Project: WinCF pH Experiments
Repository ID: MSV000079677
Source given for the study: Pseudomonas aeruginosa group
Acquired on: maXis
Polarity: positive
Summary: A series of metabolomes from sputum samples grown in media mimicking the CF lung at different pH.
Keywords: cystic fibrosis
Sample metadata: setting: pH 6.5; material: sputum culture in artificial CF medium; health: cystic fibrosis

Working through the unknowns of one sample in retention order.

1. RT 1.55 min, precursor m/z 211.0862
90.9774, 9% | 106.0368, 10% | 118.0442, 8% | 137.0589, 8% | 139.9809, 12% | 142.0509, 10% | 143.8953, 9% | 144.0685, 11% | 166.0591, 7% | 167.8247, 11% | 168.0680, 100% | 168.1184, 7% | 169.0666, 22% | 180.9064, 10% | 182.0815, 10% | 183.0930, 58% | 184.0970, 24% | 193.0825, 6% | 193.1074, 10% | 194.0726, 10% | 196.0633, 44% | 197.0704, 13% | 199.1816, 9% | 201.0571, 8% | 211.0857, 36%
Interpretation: Likely formula C13H10N2O ([M+H]+, ion C13H11N2O+). This scan alone may not settle the call. Estimated probability 0.90.
Peak formulas, by exact mass: m/z 211.0857 C13H11N2O+ precursor | m/z 197.0704 C12H9N2O+ (CH2 lost) | m/z 196.0633 C12H8N2O+• | m/z 168.0680 C11H8N2+• | m/z 144.0685 C9H8N2+•
Candidates, with the chance of each: Pyocyanin, C[n+]1c2ccccc2nc2c([O-])cccc21 as [M+H]+ (0.31) | 1-Methoxyphenazine, COc1cccc2nc3ccccc3nc12 as [M+H]+ (0.12) | C[n+]1c2ccccc2nc2cc(O)ccc21 as [M]+ (0.12) | something else (0.45)

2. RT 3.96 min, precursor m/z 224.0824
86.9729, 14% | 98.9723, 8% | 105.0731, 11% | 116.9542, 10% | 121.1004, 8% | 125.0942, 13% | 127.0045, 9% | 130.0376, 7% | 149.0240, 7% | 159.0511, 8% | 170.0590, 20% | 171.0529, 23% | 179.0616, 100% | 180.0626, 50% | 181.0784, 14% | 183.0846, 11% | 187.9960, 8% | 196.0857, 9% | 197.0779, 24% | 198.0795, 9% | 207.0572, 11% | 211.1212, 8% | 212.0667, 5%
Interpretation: Likely formula C13H9N3O ([M+H]+, ion C13H10N3O+). Much of the strong signal is not assigned to this ion.

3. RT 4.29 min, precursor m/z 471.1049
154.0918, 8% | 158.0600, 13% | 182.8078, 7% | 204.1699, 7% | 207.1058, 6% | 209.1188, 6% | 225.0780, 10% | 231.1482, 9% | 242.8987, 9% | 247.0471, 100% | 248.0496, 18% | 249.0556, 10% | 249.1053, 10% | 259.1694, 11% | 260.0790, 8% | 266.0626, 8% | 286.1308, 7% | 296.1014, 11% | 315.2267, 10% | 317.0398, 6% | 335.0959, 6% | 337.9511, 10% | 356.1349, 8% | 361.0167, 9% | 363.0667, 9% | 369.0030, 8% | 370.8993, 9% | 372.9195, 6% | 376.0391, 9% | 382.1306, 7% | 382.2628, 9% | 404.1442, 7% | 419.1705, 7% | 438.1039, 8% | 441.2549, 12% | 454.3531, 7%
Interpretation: Tentatively phenazine-1-carboxylic acid, O=C(O)c1cccc2nc3ccccc3nc12 (C13H8N2O2, [2M+Na]+). This ion alone may not settle the call. Estimated probability 0.51.
Peak formulas, by exact mass: m/z 249.0556 C16H9O3+ | m/z 158.0600 C10H8NO+

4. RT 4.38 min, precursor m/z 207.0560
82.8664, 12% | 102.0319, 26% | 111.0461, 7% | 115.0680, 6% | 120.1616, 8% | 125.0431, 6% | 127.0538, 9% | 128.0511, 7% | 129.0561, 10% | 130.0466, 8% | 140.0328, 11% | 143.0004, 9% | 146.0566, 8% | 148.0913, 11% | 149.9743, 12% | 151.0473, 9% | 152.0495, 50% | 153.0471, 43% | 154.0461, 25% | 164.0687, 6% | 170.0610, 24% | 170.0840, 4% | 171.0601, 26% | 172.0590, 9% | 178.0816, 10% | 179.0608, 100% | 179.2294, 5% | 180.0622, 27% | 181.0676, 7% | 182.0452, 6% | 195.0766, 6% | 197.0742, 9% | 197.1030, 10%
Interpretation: Ion formula C13H7N2O+; adduct and structure open. Much of the strong signal is not assigned to this ion.

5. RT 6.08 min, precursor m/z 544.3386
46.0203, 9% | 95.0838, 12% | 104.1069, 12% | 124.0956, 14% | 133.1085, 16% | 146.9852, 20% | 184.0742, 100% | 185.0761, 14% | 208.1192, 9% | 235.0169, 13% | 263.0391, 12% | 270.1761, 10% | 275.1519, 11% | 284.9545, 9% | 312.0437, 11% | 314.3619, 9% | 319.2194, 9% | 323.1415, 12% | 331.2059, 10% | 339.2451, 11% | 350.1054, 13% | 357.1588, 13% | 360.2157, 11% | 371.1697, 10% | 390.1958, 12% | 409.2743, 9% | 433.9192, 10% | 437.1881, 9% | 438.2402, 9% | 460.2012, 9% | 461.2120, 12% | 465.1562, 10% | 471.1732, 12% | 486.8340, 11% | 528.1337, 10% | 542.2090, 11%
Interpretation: Ion formula C28H51NO7P+; adduct and structure open.

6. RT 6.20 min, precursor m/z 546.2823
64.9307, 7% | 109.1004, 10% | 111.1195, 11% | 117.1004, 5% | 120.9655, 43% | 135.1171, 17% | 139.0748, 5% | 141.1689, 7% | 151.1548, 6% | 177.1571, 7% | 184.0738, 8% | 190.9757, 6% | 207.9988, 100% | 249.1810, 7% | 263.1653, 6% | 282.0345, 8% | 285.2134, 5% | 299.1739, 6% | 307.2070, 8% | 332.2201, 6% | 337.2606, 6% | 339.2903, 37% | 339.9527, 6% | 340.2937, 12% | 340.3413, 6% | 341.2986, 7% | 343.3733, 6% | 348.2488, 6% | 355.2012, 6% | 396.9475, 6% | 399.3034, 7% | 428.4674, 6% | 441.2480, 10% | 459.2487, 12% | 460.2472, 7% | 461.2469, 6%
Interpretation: Tentatively the lipid LPS 18:1 (C24H46NO9P, [M+Na]+). This scan alone may not settle the call. Estimated probability 0.66.
Peak formulas, by exact mass: m/z 460.2472 C22H39NO7P+ (C2H7NaO2 lost) | m/z 399.3034 C23H44O3P+ | m/z 348.2488 C19H35NNaO3+ | m/z 339.2903 C21H39O3+ | m/z 332.2201 C18H31NNaO3+ | m/z 307.2070 C22H27O+ | m/z 299.1739 C14H29NaO3P+ | m/z 263.1653 C16H23O3+ | m/z 249.1810 C14H26NaO2+ | m/z 207.9988 C3H8NNaO6P+ | m/z 139.0748 C8H11O2+ | m/z 135.1171 C10H15+ | m/z 109.1004 C8H13+

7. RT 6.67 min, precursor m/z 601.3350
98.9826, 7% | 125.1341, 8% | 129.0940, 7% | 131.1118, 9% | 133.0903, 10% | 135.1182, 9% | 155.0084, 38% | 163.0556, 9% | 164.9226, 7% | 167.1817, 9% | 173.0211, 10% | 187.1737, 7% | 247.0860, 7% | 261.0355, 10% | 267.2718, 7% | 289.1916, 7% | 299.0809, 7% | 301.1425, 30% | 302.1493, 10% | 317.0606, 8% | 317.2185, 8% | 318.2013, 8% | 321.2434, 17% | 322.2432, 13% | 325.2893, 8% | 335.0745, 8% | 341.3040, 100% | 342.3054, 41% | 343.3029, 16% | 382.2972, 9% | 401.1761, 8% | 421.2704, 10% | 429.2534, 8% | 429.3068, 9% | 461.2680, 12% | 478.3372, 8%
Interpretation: Probably LPI 18:0, C27H53O12P, as [M+H]+. Estimated probability 0.75.
Peak formulas, by exact mass: m/z 421.2704 C21H42O6P+ | m/z 341.3040 C21H41O3+ | m/z 335.0745 C9H20O11P+ | m/z 325.2893 C24H37+ | m/z 321.2434 C20H33O3+ | m/z 299.0809 C17H16O3P+ | m/z 289.1916 C15H30O3P+ | m/z 261.0355 C6H14O9P+ | m/z 173.0211 C3H10O6P+

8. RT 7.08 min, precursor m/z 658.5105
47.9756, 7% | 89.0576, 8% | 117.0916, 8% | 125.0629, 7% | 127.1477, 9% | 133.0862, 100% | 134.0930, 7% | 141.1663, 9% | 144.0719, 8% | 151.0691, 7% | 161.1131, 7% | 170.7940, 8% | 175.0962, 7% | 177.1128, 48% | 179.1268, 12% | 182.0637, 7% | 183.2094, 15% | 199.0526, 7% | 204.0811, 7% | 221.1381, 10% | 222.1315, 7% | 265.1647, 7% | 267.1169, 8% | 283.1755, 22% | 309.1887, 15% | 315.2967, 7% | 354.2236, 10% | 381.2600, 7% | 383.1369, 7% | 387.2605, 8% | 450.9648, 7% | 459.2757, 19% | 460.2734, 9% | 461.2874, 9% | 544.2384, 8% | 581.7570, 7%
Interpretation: Likely formula C33H68O11 ([M+NH4]+, ion C33H72NO11+). Likely class: Organooxygen compounds. Estimated probability 0.75.
Peak formulas, by exact mass: m/z 460.2734 C19H42NO11+ | m/z 309.1887 C14H29O7+ | m/z 283.1755 C12H27O7+ | m/z 265.1647 C12H25O6+ | m/z 221.1381 C10H21O5+ | m/z 183.2094 C13H27+ | m/z 179.1268 C8H19O4+ | m/z 177.1128 C8H17O4+ | m/z 175.0962 C8H15O4+ | m/z 133.0862 C6H13O3+ | m/z 127.1477 C9H19+ | m/z 117.0916 C6H13O2+
Candidates for C33H68O11 [M+NH4]+, with the chance of each: C13-Alcohol-10-ethoxylate, CCCCCCCCCCCCCOCCOCCOCCOCCOCCOCCOCCOCCOCCOCCO (0.29) | something else (0.71)

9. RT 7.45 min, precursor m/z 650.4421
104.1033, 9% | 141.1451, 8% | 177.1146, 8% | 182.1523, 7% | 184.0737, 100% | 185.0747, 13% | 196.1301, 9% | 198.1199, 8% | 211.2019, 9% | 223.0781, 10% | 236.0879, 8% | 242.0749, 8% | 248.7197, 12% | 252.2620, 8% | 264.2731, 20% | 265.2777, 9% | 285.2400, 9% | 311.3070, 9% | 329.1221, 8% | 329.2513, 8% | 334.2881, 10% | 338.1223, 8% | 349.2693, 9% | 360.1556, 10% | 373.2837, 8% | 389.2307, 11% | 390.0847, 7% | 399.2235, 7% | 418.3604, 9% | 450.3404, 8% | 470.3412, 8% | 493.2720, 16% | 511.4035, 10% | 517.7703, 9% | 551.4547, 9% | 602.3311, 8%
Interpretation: Probably PC 25:1;O, C33H64NO9P, as [M+H]+. This scan alone may not settle the call. Estimated probability 0.70.
Peak formulas, by exact mass: m/z 470.3412 C26H49NO4P+ | m/z 389.2307 C16H38O8P+ | m/z 373.2837 C21H42O3P+ | m/z 184.0737 C5H15NO4P+

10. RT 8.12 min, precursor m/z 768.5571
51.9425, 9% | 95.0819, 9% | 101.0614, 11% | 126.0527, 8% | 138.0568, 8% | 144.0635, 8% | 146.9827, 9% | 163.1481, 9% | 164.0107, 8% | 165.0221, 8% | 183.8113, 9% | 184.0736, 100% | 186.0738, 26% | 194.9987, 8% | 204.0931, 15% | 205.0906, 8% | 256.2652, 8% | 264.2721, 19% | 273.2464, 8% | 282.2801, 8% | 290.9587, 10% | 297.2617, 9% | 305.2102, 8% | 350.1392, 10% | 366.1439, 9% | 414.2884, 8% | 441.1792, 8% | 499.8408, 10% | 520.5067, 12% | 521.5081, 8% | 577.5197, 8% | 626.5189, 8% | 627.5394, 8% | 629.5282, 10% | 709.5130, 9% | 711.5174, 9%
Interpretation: Best ion formula, uncertain: C43H79NO8P+. Likely class: Glycerophospholipids. Estimated probability 0.58.
Peak formulas, by exact mass: m/z 709.5130 C41H74O7P+ (C2H5NO lost) | m/z 629.5282 C37H74O5P+ | m/z 577.5197 C37H69O4+ | m/z 521.5081 C38H65+ | m/z 520.5067 C34H66NO2+ | m/z 305.2102 C19H29O3+ | m/z 282.2801 C18H36NO+ | m/z 184.0736 C5H15NO4P+ | m/z 164.0107 C4H7NO4P+ | m/z 163.1481 C12H19+

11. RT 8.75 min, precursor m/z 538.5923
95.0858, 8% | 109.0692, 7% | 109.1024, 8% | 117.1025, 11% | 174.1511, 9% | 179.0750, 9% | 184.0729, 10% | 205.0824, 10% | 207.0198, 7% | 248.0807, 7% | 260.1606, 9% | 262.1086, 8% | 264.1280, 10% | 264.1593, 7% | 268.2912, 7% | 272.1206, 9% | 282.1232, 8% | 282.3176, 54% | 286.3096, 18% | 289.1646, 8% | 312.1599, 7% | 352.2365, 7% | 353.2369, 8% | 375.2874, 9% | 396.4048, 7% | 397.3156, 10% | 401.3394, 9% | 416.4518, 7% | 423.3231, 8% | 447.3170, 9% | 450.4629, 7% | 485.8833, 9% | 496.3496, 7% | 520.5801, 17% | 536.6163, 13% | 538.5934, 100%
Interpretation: Best ion formula, uncertain: C36H76NO+.

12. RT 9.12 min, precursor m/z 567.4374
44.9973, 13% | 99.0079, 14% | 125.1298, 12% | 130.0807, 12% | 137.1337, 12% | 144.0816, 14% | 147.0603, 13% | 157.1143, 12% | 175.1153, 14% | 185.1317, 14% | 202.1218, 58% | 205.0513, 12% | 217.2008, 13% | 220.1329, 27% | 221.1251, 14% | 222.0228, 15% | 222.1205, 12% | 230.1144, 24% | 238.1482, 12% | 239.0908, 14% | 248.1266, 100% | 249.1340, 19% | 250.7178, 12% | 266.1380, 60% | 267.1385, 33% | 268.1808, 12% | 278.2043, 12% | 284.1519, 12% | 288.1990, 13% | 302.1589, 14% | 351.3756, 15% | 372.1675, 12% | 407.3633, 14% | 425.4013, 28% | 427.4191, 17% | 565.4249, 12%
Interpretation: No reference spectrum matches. Tentative formulas, best first: C32H59N2O6+ (score 0.33, explains 84%). Low-mass fragments fit 144.0816 C10H10N+, 99.0079 C4H3O3+.

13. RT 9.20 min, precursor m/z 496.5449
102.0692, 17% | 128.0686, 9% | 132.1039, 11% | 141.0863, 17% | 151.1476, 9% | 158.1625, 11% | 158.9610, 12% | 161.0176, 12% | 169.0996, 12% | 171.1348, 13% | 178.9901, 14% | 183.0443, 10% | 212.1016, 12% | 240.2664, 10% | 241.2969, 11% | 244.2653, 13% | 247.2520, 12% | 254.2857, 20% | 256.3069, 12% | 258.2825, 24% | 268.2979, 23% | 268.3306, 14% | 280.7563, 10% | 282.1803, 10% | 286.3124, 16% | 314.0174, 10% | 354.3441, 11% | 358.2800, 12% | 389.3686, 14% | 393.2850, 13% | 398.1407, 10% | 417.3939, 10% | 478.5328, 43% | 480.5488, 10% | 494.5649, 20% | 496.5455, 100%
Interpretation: Best ion formula, uncertain: C33H70NO+. Much of the strong signal is not assigned to this ion.

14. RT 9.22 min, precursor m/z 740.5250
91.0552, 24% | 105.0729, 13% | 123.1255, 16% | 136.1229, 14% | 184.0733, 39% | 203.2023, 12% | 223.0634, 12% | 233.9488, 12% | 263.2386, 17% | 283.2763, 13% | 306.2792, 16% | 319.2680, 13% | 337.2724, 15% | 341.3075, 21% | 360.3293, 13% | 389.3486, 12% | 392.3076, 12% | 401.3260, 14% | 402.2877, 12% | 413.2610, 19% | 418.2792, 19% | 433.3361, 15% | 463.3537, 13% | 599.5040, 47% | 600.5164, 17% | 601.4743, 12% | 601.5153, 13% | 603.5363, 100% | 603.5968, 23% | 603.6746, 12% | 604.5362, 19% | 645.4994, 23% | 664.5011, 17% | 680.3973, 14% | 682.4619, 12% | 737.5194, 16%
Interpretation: Best ion formula, uncertain: C41H75NO8P+. Likely class: Glycerophospholipids. Estimated probability 0.58.
Peak formulas, by exact mass: m/z 645.4994 C40H70O4P+ (CH5NO4 lost) | m/z 603.5363 C39H71O4+ | m/z 601.5153 C39H69O4+ | m/z 601.4743 C38H66O3P+ | m/z 599.5040 C39H67O4+ | m/z 463.3537 C25H52O5P+ | m/z 401.3260 C23H45O5+ | m/z 341.3075 C24H39N+• | m/z 337.2724 C21H37O3+ | m/z 306.2792 C20H36NO+ | m/z 223.0634 C14H9NO2+• | m/z 184.0733 C5H15NO4P+

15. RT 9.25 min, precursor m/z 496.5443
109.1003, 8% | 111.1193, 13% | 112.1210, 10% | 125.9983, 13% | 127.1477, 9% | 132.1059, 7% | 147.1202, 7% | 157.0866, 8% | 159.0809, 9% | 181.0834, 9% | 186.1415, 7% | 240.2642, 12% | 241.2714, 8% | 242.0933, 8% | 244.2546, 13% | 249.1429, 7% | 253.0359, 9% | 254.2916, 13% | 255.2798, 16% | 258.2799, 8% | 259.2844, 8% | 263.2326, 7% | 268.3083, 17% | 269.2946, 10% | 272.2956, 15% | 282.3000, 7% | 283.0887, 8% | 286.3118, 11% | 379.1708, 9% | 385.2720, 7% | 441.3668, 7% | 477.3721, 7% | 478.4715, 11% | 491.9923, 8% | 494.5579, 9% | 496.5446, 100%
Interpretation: Best ion formula, uncertain: C33H70NO+. This scan alone may not settle the call.

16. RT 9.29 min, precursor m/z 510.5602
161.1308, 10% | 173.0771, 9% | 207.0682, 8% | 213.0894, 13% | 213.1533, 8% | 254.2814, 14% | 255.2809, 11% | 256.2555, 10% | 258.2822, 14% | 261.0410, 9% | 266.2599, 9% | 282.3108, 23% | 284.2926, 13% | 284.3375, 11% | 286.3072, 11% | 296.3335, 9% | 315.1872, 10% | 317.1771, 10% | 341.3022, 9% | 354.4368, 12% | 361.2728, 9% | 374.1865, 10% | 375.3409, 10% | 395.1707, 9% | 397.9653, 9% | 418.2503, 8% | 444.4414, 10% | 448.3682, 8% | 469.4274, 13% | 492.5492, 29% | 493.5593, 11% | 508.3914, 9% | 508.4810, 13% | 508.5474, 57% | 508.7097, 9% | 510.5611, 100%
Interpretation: Best ion formula, uncertain: C34H72NO+.
